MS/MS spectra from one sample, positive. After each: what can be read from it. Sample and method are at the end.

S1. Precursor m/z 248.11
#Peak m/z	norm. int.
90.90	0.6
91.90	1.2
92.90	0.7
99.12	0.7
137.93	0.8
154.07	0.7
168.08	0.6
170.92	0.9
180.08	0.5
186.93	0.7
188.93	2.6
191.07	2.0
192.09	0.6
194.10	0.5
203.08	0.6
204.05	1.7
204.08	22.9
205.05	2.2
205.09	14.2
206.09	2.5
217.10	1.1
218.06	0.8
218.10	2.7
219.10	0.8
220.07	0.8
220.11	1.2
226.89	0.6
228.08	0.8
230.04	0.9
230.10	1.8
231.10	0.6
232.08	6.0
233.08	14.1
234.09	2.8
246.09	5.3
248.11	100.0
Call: C17H14NO+; most likely C17H13NO as [M+H]+. No structure assigned. Estimated probability 0.76. Retention 4.0 min.

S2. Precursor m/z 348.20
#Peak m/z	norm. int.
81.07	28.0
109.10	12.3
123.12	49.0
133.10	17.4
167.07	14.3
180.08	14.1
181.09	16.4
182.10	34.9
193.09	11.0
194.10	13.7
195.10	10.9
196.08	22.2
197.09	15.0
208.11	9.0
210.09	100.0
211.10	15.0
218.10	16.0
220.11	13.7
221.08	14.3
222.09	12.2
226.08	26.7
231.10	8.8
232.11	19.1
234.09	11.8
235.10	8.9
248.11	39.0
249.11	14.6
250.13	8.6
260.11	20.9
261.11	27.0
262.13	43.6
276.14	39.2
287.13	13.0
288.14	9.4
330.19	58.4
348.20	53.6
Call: Tentative composition C23H26NO2+. Estimated probability 0.89. Retention 4.2 min.

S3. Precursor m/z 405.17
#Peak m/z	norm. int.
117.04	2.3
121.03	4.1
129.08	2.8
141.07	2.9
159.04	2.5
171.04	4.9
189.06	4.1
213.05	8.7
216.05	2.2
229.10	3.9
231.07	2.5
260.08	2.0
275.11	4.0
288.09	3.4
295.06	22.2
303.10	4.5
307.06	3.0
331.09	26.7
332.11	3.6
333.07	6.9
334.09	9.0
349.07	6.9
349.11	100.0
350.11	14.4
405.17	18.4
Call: Likely osajin, CC(C)=CCc1c2c(c3occ(-c4ccc(O)cc4)c(=O)c3c1O)C=CC(C)(C)O2 or a close isomer (C25H24O5, [M+H]+). Likely class: Isoflavonoids. Estimated probability 0.86. Retention 4.5 min.
Chance of each structure for C25H24O5 [M+H]+: osajin, CC(C)=CCc1c2c(c3occ(-c4ccc(O)cc4)c(=O)c3c1O)C=CC(C)(C)O2 (0.44) | Warangalone, CC(C)=CCc1c2c(c(O)c3c(=O)c(-c4ccc(O)cc4)coc13)C=CC(C)(C)O2 (0.03) | something else (0.53)

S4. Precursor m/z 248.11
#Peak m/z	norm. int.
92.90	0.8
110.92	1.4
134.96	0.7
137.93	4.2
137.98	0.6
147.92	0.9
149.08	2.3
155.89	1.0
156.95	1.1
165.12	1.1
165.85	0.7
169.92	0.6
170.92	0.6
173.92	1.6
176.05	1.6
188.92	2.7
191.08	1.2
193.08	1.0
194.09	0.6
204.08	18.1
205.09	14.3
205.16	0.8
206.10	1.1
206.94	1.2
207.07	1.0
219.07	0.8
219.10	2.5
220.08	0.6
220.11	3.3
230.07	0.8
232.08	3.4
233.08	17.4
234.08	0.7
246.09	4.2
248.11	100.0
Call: C17H14NO+; most likely C17H13NO as [M+H]+. No structure assigned. Estimated probability 0.75. Retention 4.6 min.

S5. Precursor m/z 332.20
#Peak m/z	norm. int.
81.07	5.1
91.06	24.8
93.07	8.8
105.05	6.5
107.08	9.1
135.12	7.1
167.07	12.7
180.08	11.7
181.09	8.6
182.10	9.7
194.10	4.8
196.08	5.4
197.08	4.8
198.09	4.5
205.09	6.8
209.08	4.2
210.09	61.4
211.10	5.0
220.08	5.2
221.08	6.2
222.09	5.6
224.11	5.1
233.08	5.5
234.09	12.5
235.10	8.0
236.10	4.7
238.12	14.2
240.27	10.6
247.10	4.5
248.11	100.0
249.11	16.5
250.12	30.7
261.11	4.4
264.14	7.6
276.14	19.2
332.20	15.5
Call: Tentatively Mahanimbine, CC(C)=CCCC1(C)C=Cc2c(c(C)cc3c2[nH]c2ccccc23)O1 or a related isomer (C23H25NO, [M+H]+). Likely class: Indoles and derivatives. Estimated probability 0.56. Retention 4.0 min.
Chance of each structure for C23H25NO [M+H]+: Mahanimbine, CC(C)=CCCC1(C)C=Cc2c(c(C)cc3c2[nH]c2ccccc23)O1 (0.35) | CC(C)=CCCC1(C)C=Cc2c(ccc3c2[nH]c2ccc(C)cc23)O1 (0.11) | CC(C)=CCCC1(C)C=Cc2c(ccc3[nH]c4ccc(C)cc4c23)O1 (0.06) | C=C(C)C1CCC2(C)CC1c1c(c(C)cc3c1[nH]c1ccccc13)O2 (0.06) | C=C(C)C1CCC2(C)CC1c1c(ccc3c1[nH]c1ccc(C)cc13)O2 (0.05) | something else (0.37)

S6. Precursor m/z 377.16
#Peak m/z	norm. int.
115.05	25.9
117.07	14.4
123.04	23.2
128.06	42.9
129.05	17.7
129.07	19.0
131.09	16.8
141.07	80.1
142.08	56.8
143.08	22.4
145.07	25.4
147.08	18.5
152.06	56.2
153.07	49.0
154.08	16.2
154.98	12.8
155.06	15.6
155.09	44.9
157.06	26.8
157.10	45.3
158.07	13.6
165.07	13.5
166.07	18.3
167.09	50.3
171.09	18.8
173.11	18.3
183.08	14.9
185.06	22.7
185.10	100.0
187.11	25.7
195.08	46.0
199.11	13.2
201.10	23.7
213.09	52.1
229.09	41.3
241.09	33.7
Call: [M+H]+ of C20H24O7, probably C=C(C)C(=O)OC1C(C=O)=CCCC(CO)=CC2OC(=O)C(=C)C2C1OC. Likely class: Prenol lipids. Estimated probability 0.78. Retention 2.8 min.
Chance of each structure for C20H24O7 [M+H]+: C=C(C)C(=O)OC1C(C=O)=CCCC(CO)=CC2OC(=O)C(=C)C2C1OC (0.78) | Euparotin, C=C1C(=O)OC2C1C(OC(=O)C(C)=CC)CC1(CO1)C1C(O)C=C(C)C21O (0.10) | something else (0.12)

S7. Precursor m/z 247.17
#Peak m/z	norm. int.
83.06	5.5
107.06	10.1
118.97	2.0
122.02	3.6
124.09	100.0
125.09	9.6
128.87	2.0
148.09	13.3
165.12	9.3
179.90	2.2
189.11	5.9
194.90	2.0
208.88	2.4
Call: Tentative composition C12H19N6+. Estimated probability 0.74. Retention 7.8 min.

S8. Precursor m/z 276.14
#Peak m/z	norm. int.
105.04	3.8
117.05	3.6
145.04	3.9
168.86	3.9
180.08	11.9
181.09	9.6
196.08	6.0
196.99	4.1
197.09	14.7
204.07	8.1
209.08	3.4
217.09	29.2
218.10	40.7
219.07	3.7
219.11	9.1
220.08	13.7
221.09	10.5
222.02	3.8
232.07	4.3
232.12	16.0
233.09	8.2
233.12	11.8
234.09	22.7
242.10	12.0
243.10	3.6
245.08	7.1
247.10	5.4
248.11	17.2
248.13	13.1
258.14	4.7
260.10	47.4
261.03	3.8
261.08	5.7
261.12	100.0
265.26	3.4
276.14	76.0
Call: Tentative composition C19H18NO+. Estimated probability 0.52. Retention 4.7 min.

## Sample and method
Mass spectrometer: Maxis II HD Bruker q-TOF
This injection: run type: standard
Dataset: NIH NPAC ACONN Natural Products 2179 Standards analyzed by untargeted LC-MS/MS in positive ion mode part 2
